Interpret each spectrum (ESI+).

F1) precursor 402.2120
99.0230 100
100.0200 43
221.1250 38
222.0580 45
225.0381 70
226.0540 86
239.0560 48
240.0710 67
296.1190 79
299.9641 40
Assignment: Likely siloxane background ion. A better scan would help confirm this. Observed at 17.2 min.

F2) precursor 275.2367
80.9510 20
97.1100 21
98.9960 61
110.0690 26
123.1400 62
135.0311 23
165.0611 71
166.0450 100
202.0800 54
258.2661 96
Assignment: Formula: undetermined. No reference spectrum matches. Observed at 17.2 min.

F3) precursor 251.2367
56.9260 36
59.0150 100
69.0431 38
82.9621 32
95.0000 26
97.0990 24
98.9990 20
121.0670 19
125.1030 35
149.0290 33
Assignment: Composition C17H31O+; not identified further. A better scan would help confirm this. Observed at 17.2 min.

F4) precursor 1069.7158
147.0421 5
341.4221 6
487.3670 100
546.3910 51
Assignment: Composition C52H108N2NaO14P2+; not identified further. A better scan would help confirm this. Observed at 17.2 min.

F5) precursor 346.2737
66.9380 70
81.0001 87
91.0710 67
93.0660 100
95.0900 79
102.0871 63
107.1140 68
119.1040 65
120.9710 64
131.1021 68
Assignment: Tentative composition C22H36NO2+. Some main peaks are unassigned, so the spectrum may be mixed. Observed at 17.2 min.

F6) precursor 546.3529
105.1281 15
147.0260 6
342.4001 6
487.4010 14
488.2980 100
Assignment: Composition C26H54NNaO7P+; not identified further. A better scan would help confirm this. Some main peaks are unassigned, so the spectrum may be mixed. Observed at 17.2 min.

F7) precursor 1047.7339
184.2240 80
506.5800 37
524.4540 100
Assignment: Composition C52H109N2O14P2+; not identified further. A better scan would help confirm this. Some main peaks are unassigned, so the spectrum may be mixed. Observed at 17.2 min.

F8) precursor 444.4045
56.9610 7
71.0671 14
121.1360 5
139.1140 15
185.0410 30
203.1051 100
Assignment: Composition C26H54NO4+; not identified further. A better scan would help confirm this. Observed at 17.2 min.

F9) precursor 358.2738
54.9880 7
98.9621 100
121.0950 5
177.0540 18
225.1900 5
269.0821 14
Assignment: Tentative composition C23H36NO2+. A better scan would help confirm this. Some main peaks are unassigned, so the spectrum may be mixed. Observed at 17.2 min.

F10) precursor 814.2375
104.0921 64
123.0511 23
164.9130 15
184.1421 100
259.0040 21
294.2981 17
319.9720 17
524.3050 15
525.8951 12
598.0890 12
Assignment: Formula: undetermined. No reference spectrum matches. Observed at 17.2 min.

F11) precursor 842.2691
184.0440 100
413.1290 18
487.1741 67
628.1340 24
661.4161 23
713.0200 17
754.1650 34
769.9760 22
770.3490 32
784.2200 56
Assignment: Formula: undetermined. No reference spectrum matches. Observed at 17.2 min.

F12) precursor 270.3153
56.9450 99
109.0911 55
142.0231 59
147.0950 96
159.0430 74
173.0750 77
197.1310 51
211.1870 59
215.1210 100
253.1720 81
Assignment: Tentative composition C18H40N+. Some main peaks are unassigned, so the spectrum may be mixed. Observed at 17.2 min.

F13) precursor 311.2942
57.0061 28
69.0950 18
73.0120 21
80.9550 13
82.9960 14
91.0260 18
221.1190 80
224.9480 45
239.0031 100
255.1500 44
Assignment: Tentative composition C20H39O2+. Some main peaks are unassigned, so the spectrum may be mixed. Observed at 17.2 min.

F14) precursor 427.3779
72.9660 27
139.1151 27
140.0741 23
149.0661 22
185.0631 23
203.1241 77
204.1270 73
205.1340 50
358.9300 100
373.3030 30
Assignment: Composition C26H51O4+; not identified further. A better scan would help confirm this. Some main peaks are unassigned, so the spectrum may be mixed. Observed at 17.2 min.

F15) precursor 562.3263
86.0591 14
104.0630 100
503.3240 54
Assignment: Tentatively the lipid LPC 18:0 (C26H54NO7P, [M+K]+). A better scan would help confirm this. Observed at 17.2 min.
Assigned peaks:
m/z 86.0591 C4H8NO+
m/z 503.3240 C25H53KO5P+

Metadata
Organism or sample type: Homo sapiens
Mass spectrometer: Orbitrap Eclipse
Material: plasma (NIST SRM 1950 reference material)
Method: MS/MS in quadrupole linear ion trap
Project: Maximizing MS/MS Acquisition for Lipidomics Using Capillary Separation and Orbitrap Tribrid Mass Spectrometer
